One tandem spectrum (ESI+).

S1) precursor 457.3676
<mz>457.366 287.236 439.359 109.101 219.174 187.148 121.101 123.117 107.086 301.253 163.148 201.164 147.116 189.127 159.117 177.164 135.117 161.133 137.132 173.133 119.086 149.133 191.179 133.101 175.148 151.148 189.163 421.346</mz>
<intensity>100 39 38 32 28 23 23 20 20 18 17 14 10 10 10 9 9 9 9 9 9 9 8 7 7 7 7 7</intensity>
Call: Small ions: 173.133 C13H17+, 163.148 C12H19+, 161.133 C12H17+, 159.117 C12H15+, 151.148 C11H19+, 149.133 C11H17+, 147.116 C11H15+, 137.132 C10H17+, 135.117 C10H15+, 133.101 C10H13+, 123.117 C9H15+, 121.101 C9H13+, 119.086 C9H11+, 109.101 C8H13+, 107.086 C8H11+. No confident formula. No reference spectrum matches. Elutes at 7.6 min.

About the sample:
Listed for the study as a whole: Homo sapiens, Felis catus
MS platform: qExactive
Method: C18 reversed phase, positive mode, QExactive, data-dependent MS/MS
Extract: 70% methanol swab extract
Project: Fermentation Festival Samples GNPS
Repository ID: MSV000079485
